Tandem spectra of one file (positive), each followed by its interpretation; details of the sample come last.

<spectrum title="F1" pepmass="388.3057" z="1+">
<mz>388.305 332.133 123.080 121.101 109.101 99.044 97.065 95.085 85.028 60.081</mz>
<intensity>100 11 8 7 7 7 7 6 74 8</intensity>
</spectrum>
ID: Tentatively the lipid CAR 14:0;O (C21H41NO5, [M+H]+). The spectrum may be mixed. Elutes at 2.5 min. CE 32.
Peak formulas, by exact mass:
- 388.305 C21H42NO5+ (precursor)
- 109.101 C8H13+
- 99.044 C5H7O2+
- 97.065 C6H9O+
- 95.085 C7H11+
- 85.028 C4H5O2+
- 60.081 C3H10N+

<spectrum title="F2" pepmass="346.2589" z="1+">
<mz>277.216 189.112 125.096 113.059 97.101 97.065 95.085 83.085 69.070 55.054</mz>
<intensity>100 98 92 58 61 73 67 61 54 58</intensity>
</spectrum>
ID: Composition C18H36NO5+; not identified further. Elutes at 2.7 min. CE 32.
Peak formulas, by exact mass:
- 189.112 C9H17O4+ (C9H19NO lost)
- 125.096 C8H13O+
- 113.059 C6H9O2+
- 97.101 C7H13+
- 97.065 C6H9O+
- 95.085 C7H11+
- 83.085 C6H11+
- 69.070 C5H9+
- 55.054 C4H7+

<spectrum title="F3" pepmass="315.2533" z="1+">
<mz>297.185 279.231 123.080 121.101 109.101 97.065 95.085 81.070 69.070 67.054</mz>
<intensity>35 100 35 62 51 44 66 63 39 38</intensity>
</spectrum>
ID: Best ion formula, uncertain: C18H35O4+. This spectrum alone may not be enough to confirm it. Elutes at 2.7 min. CE 32.
Peak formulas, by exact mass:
- 279.231 C18H31O2+ (2 H2O lost)
- 109.101 C8H13+
- 97.065 C6H9O+
- 95.085 C7H11+
- 81.070 C6H9+
- 69.070 C5H9+
- 67.054 C5H7+

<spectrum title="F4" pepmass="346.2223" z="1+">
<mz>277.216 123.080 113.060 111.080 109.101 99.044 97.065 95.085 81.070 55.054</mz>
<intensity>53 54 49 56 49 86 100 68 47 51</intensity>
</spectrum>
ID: C17H32NO6+; most likely C17H28O6 as [M+NH4]+. No structure assigned. The spectrum may be mixed. Elutes at 2.7 min. CE 32.
Peak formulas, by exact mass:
- 113.060 C6H9O2+
- 111.080 C7H11O+
- 109.101 C8H13+
- 99.044 C5H7O2+
- 97.065 C6H9O+
- 95.085 C7H11+
- 81.070 C6H9+
- 55.054 C4H7+

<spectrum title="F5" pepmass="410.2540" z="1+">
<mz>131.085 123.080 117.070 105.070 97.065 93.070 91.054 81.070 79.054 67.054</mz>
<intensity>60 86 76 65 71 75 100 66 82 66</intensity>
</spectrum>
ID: C22H36NO6+; most likely C22H32O6 as [M+NH4]+. No structure assigned. Elutes at 2.8 min. CE 32.
Peak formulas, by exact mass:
- 131.085 C10H11+
- 117.070 C9H9+
- 105.070 C8H9+
- 97.065 C6H9O+
- 93.070 C7H9+
- 91.054 C7H7+
- 81.070 C6H9+
- 79.054 C6H7+
- 67.054 C5H7+

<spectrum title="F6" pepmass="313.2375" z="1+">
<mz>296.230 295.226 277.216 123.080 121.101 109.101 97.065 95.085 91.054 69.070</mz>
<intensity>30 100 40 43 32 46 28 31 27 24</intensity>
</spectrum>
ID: C18H33O4+; most likely C18H32O4 as [M+H]+. No structure assigned. The spectrum may be mixed. Elutes at 2.8 min. CE 32.
Peak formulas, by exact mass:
- 295.226 C18H31O3+ (H2O lost)
- 277.216 C18H29O2+ (2 H2O lost)
- 109.101 C8H13+
- 97.065 C6H9O+
- 95.085 C7H11+
- 91.054 C7H7+
- 69.070 C5H9+

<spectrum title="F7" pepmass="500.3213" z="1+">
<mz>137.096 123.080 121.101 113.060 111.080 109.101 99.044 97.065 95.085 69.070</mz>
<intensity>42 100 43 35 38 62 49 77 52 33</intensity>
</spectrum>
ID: Formula candidates: C26H46NO8+ (96% of fragment height). Under C26H46NO8+: fragment formulas: 137.096 C9H13O+, 113.060 C6H9O2+, 111.080 C7H11O+, 109.101 C8H13+, 99.044 C5H7O2+, 97.065 C6H9O+, 95.085 C7H11+, 69.070 C5H9+. The spectrum may be mixed. Elutes at 2.9 min. CE 32.

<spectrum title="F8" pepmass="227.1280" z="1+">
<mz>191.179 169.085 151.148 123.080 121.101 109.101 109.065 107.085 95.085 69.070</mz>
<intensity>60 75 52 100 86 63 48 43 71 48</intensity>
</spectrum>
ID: C12H19O4+; most likely C12H18O4 as [M+H]+. No structure assigned. The spectrum may be mixed. Elutes at 2.9 min. CE 32.
Peak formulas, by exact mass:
- 169.085 C9H13O3+ (C3H6O lost)
- 109.101 C8H13+ (C4H6O4 lost)
- 109.065 C7H9O+ (C5H10O3 lost)
- 107.085 C8H11+ (C4H8O4 lost)
- 95.085 C7H11+ (C5H8O4 lost)
- 69.070 C5H9+ (C7H10O4 lost)

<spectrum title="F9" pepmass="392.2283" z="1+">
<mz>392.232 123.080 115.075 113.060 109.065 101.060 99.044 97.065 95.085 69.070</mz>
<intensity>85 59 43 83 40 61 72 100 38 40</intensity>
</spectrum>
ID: Formula candidates: C18H34NO8+ (100% of fragment height). The first would be C18H30O8 as [M+NH4]+. Under C18H34NO8+: assigned ions: 115.075 C6H11O2+, 113.060 C6H9O2+, 109.065 C7H9O+, 101.060 C5H9O2+, 99.044 C5H7O2+, 97.065 C6H9O+, 95.085 C7H11+, 69.070 C5H9+. Elutes at 3.0 min. CE 32.

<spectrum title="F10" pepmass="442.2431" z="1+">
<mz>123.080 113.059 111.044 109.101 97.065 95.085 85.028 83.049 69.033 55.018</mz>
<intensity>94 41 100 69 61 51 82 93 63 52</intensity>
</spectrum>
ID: Best ion formula, uncertain: C20H37NNaO8+. Another ion of the same compound would help confirm this. The spectrum may be mixed. Elutes at 3.1 min. CE 32.
Peak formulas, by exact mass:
- 113.059 C6H9O2+
- 111.044 C6H7O2+
- 109.101 C8H13+
- 97.065 C6H9O+
- 95.085 C7H11+
- 85.028 C4H5O2+
- 83.049 C5H7O+
- 69.033 C4H5O+
- 55.018 C3H3O+

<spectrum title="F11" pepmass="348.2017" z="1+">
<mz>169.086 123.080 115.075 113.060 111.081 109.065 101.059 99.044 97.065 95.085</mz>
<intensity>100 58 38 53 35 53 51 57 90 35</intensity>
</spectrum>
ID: C16H30NO7+; most likely C16H26O7 as [M+NH4]+. No structure assigned. Elutes at 3.2 min. CE 32.
Peak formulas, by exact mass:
- 169.086 C9H13O3+ (C7H17NO4 lost)
- 115.075 C6H11O2+
- 113.060 C6H9O2+
- 111.081 C7H11O+
- 109.065 C7H9O+
- 101.059 C5H9O2+
- 99.044 C5H7O2+
- 97.065 C6H9O+
- 95.085 C7H11+

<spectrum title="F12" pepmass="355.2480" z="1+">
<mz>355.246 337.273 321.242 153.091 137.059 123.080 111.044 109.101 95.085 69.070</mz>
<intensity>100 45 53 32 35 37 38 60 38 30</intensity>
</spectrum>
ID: C20H35O5+; most likely C20H34O5 as [M+H]+. No structure assigned. Elutes at 3.2 min. CE 32.
Peak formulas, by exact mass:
- 355.246 C20H35O5+ (precursor)
- 153.091 C9H13O2+
- 137.059 C8H9O2+
- 111.044 C6H7O2+
- 109.101 C8H13+
- 95.085 C7H11+
- 69.070 C5H9+

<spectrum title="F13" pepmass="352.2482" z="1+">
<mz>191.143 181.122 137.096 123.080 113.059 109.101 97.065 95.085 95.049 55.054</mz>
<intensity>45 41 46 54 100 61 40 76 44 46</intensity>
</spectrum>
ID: Best ion formula, uncertain: C18H35NNaO4+. Another ion of the same compound would help confirm this. Elutes at 3.5 min. CE 32.
Peak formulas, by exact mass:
- 191.143 C13H19O+ (C5H16NNaO3 lost)
- 181.122 C11H17O2+ (C7H18NNaO2 lost)
- 137.096 C9H13O+
- 113.059 C6H9O2+
- 109.101 C8H13+
- 97.065 C6H9O+
- 95.085 C7H11+
- 95.049 C6H7O+
- 55.054 C4H7+

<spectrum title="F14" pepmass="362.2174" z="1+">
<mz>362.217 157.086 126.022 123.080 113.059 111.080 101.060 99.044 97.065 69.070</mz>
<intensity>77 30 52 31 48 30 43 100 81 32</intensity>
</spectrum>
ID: Best ion formula, uncertain: C17H32NO7+. Elutes at 3.6 min. CE 32.
Chance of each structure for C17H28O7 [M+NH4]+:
- 21% Monic acid A, CC(=CC(=O)O)CC1OCC(CC2OC2C(C)C(C)O)C(O)C1O
- 79% something else
Peak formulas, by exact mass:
- 362.217 C17H32NO7+ (precursor)
- 157.086 C8H13O3+
- 113.059 C6H9O2+
- 111.080 C7H11O+
- 101.060 C5H9O2+
- 99.044 C5H7O2+
- 97.065 C6H9O+
- 69.070 C5H9+

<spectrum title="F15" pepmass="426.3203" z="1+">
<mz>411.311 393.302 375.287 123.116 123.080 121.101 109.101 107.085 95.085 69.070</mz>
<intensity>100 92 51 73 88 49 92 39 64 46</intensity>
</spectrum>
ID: Best ion formula, uncertain: C24H44NO5+. The spectrum may be mixed. Elutes at 3.7 min. CE 32.
Peak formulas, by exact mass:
- 109.101 C8H13+
- 107.085 C8H11+
- 95.085 C7H11+
- 69.070 C5H9+

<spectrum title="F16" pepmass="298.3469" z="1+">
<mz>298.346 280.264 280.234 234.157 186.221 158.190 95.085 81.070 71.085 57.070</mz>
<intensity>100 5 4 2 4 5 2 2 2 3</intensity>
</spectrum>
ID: Best ion formula, uncertain: C20H44N+. The spectrum may be mixed. Elutes at 3.9 min. CE 32.

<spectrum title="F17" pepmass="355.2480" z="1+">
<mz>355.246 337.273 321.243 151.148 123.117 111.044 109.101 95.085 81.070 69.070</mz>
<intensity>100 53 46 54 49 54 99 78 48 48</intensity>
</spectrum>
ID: C20H35O5+; most likely C20H34O5 as [M+H]+. No structure assigned. The spectrum may be mixed. Elutes at 3.9 min. CE 32.
Peak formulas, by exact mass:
- 355.246 C20H35O5+ (precursor)
- 151.148 C11H19+
- 111.044 C6H7O2+
- 109.101 C8H13+
- 95.085 C7H11+
- 81.070 C6H9+
- 69.070 C5H9+

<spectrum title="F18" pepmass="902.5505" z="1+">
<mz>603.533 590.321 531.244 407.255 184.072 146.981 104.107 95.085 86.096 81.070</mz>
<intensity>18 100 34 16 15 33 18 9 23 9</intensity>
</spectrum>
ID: Fragments with one fitting formula: 104.107 C5H14NO+, 95.085 C7H11+, 86.096 C5H12N+, 81.070 C6H9+. Elutes at 4.0 min. CE 32.

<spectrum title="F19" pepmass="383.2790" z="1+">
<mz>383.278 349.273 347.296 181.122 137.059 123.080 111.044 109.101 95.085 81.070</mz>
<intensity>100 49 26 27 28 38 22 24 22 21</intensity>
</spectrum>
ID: C22H39O5+; most likely C22H38O5 as [M+H]+. No structure assigned. Elutes at 4.3 min. CE 32.
Peak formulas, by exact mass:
- 383.278 C22H39O5+ (precursor)
- 181.122 C11H17O2+
- 137.059 C8H9O2+
- 111.044 C6H7O2+
- 109.101 C8H13+
- 95.085 C7H11+
- 81.070 C6H9+

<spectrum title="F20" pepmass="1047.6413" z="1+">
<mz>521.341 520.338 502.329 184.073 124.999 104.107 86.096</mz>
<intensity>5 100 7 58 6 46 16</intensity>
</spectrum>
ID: Fragments with one fitting formula: 104.107 C5H14NO+, 86.096 C5H12N+. Elutes at 4.5 min. CE 32.

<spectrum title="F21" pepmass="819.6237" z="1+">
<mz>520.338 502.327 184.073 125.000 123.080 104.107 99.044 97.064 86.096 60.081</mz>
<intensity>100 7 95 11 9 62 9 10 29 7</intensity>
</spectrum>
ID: Probably PC 36:2;O, C44H84NO9P, as [M+NH4]+. Elutes at 4.6 min. CE 32.
Peak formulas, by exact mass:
- 520.338 C26H51NO7P+
- 502.327 C26H49NO6P+
- 184.073 C5H15NO4P+
- 125.000 C2H6O4P+
- 104.107 C5H14NO+
- 99.044 C5H7O2+
- 97.064 C6H9O+
- 86.096 C5H12N+
- 60.081 C3H10N+

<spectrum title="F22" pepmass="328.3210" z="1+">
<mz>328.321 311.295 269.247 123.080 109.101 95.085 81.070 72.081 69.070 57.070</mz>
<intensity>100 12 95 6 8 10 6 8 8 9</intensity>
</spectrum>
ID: Best ion formula, uncertain: C20H42NO2+. The spectrum may be mixed. Elutes at 4.8 min. CE 32.
Peak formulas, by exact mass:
- 328.321 C20H42NO2+ (precursor)
- 311.295 C20H39O2+ (NH3 lost)
- 269.247 C17H33O2+ (C3H9N lost)
- 109.101 C8H13+
- 95.085 C7H11+
- 81.070 C6H9+
- 72.081 C4H10N+
- 69.070 C5H9+
- 57.070 C4H9+

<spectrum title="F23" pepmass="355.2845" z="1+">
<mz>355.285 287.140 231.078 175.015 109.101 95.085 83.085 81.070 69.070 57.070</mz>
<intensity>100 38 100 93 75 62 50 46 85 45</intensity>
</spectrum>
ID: C21H39O4+; most likely C21H38O4 as [M+H]+. No structure assigned. The spectrum may be mixed. Elutes at 4.8 min. CE 32.
Peak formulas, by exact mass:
- 355.285 C21H39O4+ (precursor)
- 109.101 C8H13+
- 95.085 C7H11+
- 83.085 C6H11+
- 81.070 C6H9+
- 69.070 C5H9+
- 57.070 C4H9+

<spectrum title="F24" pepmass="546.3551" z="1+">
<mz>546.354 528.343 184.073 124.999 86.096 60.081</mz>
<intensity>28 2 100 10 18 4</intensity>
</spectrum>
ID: C28H53NO7P+; most likely C28H52NO7P as [M+H]+. No structure assigned. Class: Glycerophospholipids. Elutes at 4.8 min. CE 32.
Peak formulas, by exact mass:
- 546.354 C28H53NO7P+ (precursor)
- 184.073 C5H15NO4P+
- 124.999 C2H6O4P+
- 86.096 C5H12N+

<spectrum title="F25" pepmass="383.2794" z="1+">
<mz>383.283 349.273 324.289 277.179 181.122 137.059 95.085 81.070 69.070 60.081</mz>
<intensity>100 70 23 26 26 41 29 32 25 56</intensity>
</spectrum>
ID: Fragments with one fitting formula: 95.085 C7H11+, 81.070 C6H9+, 69.070 C5H9+, 60.081 C3H10N+. The spectrum may be mixed. Elutes at 4.8 min. CE 32.

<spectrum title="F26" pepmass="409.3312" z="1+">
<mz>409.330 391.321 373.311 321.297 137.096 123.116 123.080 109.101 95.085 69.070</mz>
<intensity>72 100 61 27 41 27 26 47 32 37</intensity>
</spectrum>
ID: Best ion formula, uncertain: C25H45O4+. Elutes at 4.9 min. CE 32.
Peak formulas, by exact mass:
- 409.330 C25H45O4+ (precursor)
- 391.321 C25H43O3+ (H2O lost)
- 373.311 C25H41O2+ (2 H2O lost)
- 137.096 C9H13O+
- 109.101 C8H13+
- 95.085 C7H11+
- 69.070 C5H9+

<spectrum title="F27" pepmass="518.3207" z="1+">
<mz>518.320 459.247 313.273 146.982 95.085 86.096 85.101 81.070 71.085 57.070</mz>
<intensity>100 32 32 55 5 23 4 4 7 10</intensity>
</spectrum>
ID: Probably LPC 16:0, C24H50NO7P, as [M+Na]+. Elutes at 4.9 min. CE 32.
Peak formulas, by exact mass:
- 518.320 C24H50NNaO7P+ (precursor)
- 459.247 C21H41NaO7P+ (C3H9N lost)
- 313.273 C19H37O3+
- 146.982 C2H5NaO4P+
- 95.085 C7H11+
- 86.096 C5H12N+
- 85.101 C6H13+
- 81.070 C6H9+
- 71.085 C5H11+
- 57.070 C4H9+

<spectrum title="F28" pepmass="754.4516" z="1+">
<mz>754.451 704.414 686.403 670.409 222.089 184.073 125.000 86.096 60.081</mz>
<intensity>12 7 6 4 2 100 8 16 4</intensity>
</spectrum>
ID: Formula candidates: C36H69NO13P+ (100% of fragment height). The first would be C36H68NO13P as [M+H]+. Under C36H69NO13P+: fragment formulas: 704.414 C35H63NO11P+, 686.403 C35H61NO10P+, 184.073 C5H15NO4P+, 125.000 C2H6O4P+, 86.096 C5H12N+. Elutes at 5.0 min. CE 32.

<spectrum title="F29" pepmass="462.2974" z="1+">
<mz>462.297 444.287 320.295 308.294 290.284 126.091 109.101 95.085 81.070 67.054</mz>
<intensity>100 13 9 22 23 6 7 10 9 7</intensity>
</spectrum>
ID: Probably LPE O-18:3, C23H44NO6P, as [M+H]+. Elutes at 5.1 min. CE 32.
Peak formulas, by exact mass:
- 462.297 C23H45NO6P+ (precursor)
- 444.287 C23H43NO5P+ (H2O lost)
- 320.295 C21H38NO+ (C2H7O5P lost)
- 308.294 C20H38NO+ (C3H7O5P lost)
- 290.284 C20H36N+ (C3H9O6P lost)
- 126.091 C7H12NO+
- 109.101 C8H13+
- 95.085 C7H11+
- 81.070 C6H9+
- 67.054 C5H7+

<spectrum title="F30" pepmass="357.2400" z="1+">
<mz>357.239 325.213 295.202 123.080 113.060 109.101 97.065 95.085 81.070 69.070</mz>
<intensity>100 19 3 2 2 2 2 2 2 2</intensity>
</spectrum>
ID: Best ion formula, uncertain: C21H34NaO3+. Elutes at 5.1 min. CE 32.
Peak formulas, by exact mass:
- 357.239 C21H34NaO3+ (precursor)
- 325.213 C20H30NaO2+ (CH4O lost)
- 295.202 C19H28NaO+ (C2H6O2 lost)
- 113.060 C6H9O2+
- 109.101 C8H13+
- 97.065 C6H9O+
- 95.085 C7H11+
- 81.070 C6H9+
- 69.070 C5H9+

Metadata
Sample origin: Mus musculus
MS platform: Thermo Q Exactive HF hybrid Orbitrap
Medium: standard chow diet
Material: liver
Data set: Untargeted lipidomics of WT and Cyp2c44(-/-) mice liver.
